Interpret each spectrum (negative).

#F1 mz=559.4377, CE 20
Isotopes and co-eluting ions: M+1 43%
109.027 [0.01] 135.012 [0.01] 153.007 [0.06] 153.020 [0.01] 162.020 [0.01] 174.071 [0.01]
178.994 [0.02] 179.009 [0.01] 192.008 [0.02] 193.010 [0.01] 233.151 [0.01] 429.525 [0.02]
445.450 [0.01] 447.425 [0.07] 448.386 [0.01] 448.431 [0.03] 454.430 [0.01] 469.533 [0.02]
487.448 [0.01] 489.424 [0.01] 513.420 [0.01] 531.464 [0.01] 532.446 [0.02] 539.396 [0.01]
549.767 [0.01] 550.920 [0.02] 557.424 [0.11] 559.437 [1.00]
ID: Best ion formula, uncertain: C35H59O5-. A better scan would help confirm this. Observed at 6.8 min.

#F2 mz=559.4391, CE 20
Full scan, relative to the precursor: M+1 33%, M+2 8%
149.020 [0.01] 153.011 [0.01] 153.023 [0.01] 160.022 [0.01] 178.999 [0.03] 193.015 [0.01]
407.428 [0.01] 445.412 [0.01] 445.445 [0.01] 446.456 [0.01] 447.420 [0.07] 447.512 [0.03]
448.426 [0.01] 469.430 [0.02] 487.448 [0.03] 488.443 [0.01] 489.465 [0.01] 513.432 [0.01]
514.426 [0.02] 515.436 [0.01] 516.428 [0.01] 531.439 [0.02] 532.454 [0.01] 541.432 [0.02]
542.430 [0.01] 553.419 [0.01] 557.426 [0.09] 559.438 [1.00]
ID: Best ion formula, uncertain: C35H59O5-. A better scan would help confirm this. Observed at 6.8 min.

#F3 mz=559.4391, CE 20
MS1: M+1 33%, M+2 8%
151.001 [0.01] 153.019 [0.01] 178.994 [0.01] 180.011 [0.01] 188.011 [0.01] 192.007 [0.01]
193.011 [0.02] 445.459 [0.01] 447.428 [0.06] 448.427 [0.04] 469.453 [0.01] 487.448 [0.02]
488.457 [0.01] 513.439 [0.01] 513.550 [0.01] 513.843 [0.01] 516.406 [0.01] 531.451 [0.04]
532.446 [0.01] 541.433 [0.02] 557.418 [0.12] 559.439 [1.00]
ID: Ion formula C35H59O5-; adduct and structure open. Observed at 6.8 min.

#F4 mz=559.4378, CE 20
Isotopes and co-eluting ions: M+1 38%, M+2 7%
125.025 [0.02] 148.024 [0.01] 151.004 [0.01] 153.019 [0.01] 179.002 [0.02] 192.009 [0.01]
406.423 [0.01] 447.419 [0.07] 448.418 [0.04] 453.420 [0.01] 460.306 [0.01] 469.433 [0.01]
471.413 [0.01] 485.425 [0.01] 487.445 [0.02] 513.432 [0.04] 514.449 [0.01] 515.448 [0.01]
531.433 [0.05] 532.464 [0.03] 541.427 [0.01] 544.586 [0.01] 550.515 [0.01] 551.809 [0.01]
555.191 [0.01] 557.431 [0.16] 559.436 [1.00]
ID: Best ion formula, uncertain: C35H59O5-. A better scan would help confirm this. Observed at 6.8 min.

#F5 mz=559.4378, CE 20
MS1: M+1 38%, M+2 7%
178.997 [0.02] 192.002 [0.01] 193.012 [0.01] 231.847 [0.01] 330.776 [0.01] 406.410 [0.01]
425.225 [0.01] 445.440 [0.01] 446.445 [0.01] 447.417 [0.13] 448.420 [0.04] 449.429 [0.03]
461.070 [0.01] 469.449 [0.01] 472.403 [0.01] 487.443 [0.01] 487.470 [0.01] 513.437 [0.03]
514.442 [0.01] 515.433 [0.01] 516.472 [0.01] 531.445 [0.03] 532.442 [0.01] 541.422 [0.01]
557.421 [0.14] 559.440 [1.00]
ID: Best ion formula, uncertain: C35H59O5-. Observed at 6.8 min.

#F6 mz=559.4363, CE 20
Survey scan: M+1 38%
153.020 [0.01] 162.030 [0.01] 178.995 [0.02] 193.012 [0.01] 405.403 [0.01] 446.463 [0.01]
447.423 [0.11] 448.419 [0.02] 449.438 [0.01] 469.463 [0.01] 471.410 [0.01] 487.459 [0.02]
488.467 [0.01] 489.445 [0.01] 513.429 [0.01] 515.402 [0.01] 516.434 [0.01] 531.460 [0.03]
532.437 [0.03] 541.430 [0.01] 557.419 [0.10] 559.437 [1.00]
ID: Best ion formula, uncertain: C35H59O5-. A better scan would help confirm this. Observed at 6.8 min.

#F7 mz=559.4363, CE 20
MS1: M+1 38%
109.031 [0.01] 153.025 [0.02] 162.026 [0.01] 178.997 [0.02] 179.004 [0.01] 191.994 [0.02]
421.430 [0.01] 445.436 [0.01] 447.421 [0.08][C30H55O2- (C5H4O3 lost)] 448.425 [0.04] 469.436 [0.01] 470.448 [0.02]
487.451 [0.03][C33H59O2- (C2O3 lost)] 488.460 [0.01] 513.424 [0.01] 513.456 [0.01] 515.412 [0.01][C33H55O4- (C2H4O lost)] 515.460 [0.01]
531.438 [0.02][C34H59O4- (CO lost)] 532.466 [0.01] 539.419 [0.01] 541.437 [0.01] 542.435 [0.01] 557.419 [0.10]
559.438 [1.00][C35H59O5- (precursor)]
ID: Best ion formula, uncertain: C35H59O5-. Confidence 0.70. Observed at 6.9 min.

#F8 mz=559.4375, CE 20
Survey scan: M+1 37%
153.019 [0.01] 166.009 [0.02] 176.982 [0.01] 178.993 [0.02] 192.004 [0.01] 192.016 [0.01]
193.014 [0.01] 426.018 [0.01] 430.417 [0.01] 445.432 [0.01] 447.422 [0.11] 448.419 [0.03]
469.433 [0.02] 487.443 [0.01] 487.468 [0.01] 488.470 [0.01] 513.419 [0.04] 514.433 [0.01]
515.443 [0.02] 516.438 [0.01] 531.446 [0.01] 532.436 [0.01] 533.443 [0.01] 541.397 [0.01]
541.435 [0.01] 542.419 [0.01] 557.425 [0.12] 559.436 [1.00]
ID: Best ion formula, uncertain: C35H59O5-. Observed at 6.9 min.

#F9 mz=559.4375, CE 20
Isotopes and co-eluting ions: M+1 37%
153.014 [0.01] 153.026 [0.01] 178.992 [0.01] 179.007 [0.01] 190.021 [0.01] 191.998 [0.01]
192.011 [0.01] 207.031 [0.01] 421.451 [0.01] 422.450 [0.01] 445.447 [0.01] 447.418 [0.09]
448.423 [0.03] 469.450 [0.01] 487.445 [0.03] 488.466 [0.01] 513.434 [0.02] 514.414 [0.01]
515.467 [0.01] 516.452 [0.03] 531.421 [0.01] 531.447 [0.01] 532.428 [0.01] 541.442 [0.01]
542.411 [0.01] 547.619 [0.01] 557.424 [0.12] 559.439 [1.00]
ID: Best ion formula, uncertain: C35H59O5-. Observed at 6.9 min.

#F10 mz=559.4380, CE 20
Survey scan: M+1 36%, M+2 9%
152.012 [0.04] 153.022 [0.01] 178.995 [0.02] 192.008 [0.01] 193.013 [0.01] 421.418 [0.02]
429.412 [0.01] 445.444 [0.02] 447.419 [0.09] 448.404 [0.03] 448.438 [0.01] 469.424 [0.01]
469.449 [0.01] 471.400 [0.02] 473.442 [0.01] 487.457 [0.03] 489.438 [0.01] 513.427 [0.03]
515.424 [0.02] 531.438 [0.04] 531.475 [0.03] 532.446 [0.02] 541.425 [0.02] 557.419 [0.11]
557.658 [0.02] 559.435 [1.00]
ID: Best ion formula, uncertain: C35H59O5-. Observed at 6.9 min.

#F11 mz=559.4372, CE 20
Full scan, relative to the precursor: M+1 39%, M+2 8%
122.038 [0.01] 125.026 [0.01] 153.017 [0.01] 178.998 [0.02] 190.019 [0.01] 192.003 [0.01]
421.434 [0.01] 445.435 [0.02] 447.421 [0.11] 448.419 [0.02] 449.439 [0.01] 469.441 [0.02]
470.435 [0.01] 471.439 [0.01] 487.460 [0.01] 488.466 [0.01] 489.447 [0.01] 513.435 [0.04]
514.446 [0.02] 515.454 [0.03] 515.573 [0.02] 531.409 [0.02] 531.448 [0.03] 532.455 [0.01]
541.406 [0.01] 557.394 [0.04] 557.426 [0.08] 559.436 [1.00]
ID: Best ion formula, uncertain: C35H59O5-. A better scan would help confirm this. Observed at 6.9 min.

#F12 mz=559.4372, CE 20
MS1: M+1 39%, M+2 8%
180.006 [0.02] 190.025 [0.01] 192.007 [0.01] 396.672 [0.01] 405.404 [0.01] 421.442 [0.01]
445.427 [0.01] 446.442 [0.01] 447.418 [0.08][C30H55O2- (C5H4O3 lost)] 448.426 [0.02] 487.436 [0.01] 487.465 [0.02]
513.431 [0.02][C34H57O3- (CH2O2 lost)] 514.438 [0.01] 515.408 [0.02][C33H55O4- (C2H4O lost)] 531.445 [0.03][C34H59O4- (CO lost)] 532.451 [0.01] 541.430 [0.01][C35H57O4- (H2O lost)]
557.421 [0.12] 559.437 [1.00][C35H59O5- (precursor)]
ID: Best ion formula, uncertain: C35H59O5-. Confidence 0.89. Observed at 6.9 min.

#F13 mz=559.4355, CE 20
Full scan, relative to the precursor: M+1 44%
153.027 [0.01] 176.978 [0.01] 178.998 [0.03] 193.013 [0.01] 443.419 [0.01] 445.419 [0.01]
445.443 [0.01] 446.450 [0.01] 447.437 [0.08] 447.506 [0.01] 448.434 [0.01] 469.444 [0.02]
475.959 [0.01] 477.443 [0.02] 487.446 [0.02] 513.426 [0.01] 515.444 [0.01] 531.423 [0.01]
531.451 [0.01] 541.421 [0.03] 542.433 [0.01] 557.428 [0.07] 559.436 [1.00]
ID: Best ion formula, uncertain: C35H59O5-. Observed at 6.9 min.

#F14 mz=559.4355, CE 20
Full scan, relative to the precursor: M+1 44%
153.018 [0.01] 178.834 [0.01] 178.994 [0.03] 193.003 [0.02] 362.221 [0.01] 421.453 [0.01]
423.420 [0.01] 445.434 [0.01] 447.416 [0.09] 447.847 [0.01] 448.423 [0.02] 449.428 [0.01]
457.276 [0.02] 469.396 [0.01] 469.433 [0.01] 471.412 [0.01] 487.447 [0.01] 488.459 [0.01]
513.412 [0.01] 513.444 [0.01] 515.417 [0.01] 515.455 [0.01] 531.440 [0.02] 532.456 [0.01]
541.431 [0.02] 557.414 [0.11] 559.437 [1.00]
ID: Best ion formula, uncertain: C35H59O5-. Observed at 6.9 min.

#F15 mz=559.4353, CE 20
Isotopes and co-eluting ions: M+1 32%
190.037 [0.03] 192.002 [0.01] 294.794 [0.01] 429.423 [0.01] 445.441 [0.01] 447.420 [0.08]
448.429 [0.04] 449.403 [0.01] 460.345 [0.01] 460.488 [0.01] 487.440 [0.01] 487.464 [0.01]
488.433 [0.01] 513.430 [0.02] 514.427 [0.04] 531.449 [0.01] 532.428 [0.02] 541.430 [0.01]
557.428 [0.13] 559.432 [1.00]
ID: Best ion formula, uncertain: C35H59O5-. Observed at 6.9 min.

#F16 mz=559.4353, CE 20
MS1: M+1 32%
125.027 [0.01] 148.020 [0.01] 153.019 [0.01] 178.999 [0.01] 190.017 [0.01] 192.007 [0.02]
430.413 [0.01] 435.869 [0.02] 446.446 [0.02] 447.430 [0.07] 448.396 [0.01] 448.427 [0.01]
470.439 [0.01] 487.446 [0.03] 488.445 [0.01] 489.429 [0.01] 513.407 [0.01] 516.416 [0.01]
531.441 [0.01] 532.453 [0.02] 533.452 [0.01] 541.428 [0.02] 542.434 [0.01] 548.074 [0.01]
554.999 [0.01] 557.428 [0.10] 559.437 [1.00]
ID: Best ion formula, uncertain: C35H59O5-. Observed at 6.9 min.

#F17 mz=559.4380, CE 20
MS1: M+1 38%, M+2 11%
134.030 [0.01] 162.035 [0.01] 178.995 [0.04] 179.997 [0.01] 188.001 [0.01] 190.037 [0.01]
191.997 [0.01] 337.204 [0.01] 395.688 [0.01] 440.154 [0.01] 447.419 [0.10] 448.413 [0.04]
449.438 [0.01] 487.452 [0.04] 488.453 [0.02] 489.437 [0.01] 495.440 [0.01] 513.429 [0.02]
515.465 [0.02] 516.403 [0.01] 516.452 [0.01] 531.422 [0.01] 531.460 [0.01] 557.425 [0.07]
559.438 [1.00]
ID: Best ion formula, uncertain: C35H59O5-. A better scan would help confirm this. Observed at 6.9 min.

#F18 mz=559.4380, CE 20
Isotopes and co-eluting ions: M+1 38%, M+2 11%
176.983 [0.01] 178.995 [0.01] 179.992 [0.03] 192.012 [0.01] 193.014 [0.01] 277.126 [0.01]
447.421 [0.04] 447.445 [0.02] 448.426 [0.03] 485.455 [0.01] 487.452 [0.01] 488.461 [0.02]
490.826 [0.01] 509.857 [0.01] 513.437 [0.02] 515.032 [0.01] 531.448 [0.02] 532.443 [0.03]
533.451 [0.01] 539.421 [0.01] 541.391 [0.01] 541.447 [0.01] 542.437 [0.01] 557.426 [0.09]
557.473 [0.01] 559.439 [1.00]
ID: Best ion formula, uncertain: C35H59O5-. Observed at 6.9 min.

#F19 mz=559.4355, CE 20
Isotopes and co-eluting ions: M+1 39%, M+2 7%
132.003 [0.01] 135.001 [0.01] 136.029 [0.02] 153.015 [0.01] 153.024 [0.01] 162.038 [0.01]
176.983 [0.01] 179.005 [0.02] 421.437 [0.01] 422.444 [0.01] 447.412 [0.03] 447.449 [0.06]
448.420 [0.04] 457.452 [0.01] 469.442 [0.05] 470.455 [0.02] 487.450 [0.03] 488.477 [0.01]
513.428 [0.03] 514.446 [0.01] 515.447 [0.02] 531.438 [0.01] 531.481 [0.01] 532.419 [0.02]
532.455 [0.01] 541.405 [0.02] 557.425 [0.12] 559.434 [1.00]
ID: Best ion formula, uncertain: C35H59O5-. Observed at 6.9 min.

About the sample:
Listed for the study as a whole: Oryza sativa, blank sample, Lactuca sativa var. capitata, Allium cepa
Acquired on: Waters Xevo G2 Q-Tof
Run details: organism: Glehnia littoralis; tissue: leaf, stem
Study: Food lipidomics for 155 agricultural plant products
